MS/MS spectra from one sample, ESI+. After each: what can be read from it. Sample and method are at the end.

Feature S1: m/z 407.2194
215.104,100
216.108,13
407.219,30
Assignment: Ion formula probably C24H32NaO4+. This scan alone may not settle the call. (p = 0.70). It comes off at 346 s.
Peaks:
407.219: C24H32NaO4+ (precursor)
215.104: C12H16NaO2+

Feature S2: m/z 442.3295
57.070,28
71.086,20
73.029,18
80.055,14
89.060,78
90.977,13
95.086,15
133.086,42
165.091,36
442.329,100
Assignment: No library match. Formula candidates: C21H49NO6P+ 0.57. If C21H49NO6P+: assigned ions: 165.091 C10H13O2+, 95.086 C7H11+, 73.029 C3H5O2+, 71.086 C5H11+, 57.070 C4H9+. It comes off at 350 s.

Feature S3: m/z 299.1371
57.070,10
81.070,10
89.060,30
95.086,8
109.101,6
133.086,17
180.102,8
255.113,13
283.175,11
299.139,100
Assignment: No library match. No confident formula. Fragments with one fitting formula: 133.086 C6H13O3+, 109.101 C8H13+, 95.086 C7H11+, 89.060 C4H9O2+, 81.070 C6H9+, 57.070 C4H9+. Possible markers: 133.086 (polyethylene glycol unit), 89.060 (polyethylene glycol unit). It comes off at 355 s.

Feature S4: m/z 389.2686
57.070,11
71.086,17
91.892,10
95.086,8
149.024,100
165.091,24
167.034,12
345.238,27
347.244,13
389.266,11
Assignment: Likely formula C24H36O4 ([M+H]+, ion C24H37O4+). (p = 0.76). It comes off at 356 s.
Peaks:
389.266: C24H37O4+ (precursor)
167.034: C8H7O4+
165.091: C10H13O2+
149.024: C8H5O3+
95.086: C7H11+
71.086: C5H11+
57.070: C4H9+

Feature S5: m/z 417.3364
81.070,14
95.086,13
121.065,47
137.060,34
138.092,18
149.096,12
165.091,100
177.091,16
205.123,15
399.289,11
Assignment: The ion is C27H45O3+. This scan alone may not settle the call. (p = 0.97). It comes off at 356 s.
Peaks:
205.123: C13H17O2+
177.091: C11H13O2+
165.091: C10H13O2+
149.096: C10H13O+
137.060: C8H9O2+
121.065: C8H9O+
95.086: C7H11+
81.070: C6H9+

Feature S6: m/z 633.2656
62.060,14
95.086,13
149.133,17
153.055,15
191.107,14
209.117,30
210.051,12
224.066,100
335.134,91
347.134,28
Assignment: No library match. No confident formula. Fragments with one fitting formula: 149.133 C11H17+, 95.086 C7H11+, 62.060 C2H8NO+. It comes off at 357 s.

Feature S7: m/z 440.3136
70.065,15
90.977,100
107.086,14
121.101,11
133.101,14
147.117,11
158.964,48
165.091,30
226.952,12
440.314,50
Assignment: The ion is C26H43NNaO3+. This ion alone may not settle the call. Some main peaks are unassigned, so the spectrum may be mixed. It comes off at 359 s.

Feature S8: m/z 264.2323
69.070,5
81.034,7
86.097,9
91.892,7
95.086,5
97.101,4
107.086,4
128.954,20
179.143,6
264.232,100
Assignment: The ion is C17H30NO+. (p = 0.99). It comes off at 368 s.
Peaks:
264.232: C17H30NO+ (precursor)
179.143: C12H19O+ (loss of C5H11N)
107.086: C8H11+
97.101: C7H13+
95.086: C7H11+
86.097: C5H12N+
81.034: C5H5O+
69.070: C5H9+

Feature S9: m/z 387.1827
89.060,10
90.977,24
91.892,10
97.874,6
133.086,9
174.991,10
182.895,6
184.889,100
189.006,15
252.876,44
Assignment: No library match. No confident formula. Fragments with one fitting formula: 133.086 C6H13O3+, 89.060 C4H9O2+. It comes off at 401 s.

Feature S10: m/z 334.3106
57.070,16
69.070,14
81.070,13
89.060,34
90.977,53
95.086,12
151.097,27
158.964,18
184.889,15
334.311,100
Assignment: Ion formula probably C22H40NO+. It comes off at 422 s.

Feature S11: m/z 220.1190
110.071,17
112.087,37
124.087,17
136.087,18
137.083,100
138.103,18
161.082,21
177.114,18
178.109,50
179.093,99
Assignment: Ion formula probably C10H14N5O+. (p = 0.69). It comes off at 462 s.
Peaks:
179.093: C8H11N4O+ (loss of C2H3N)
178.109: C8H12N5+ (loss of C2H2O)
161.082: C8H9N4+ (loss of C2H5NO)
138.103: C7H12N3+ (loss of C3H2N2O)
137.083: C6H9N4+ (loss of C4H5NO)
136.087: C7H10N3+ (loss of C3H4N2O)
124.087: C6H10N3+ (loss of C4H4N2O)
112.087: C5H10N3+
110.071: C5H8N3+

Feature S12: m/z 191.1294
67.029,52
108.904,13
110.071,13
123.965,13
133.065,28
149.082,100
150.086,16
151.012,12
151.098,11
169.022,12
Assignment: Ion formula probably C10H15N4+. (p = 0.55). It comes off at 491 s.
Peaks:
151.098: C7H11N4+ (loss of C3H4)
149.082: C7H9N4+ (loss of C3H6)
110.071: C5H8N3+ (loss of C5H7N)
67.029: C3H3N2+

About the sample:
Species: Homo sapiens
Mass spectrometer: Q Exactive
Study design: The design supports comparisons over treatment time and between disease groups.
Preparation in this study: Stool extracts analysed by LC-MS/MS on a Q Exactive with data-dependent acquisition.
Material: feces
Time: week 2
Clinical group: Crohn's disease
Title: Untargeted Metabolomics Samples UCSD
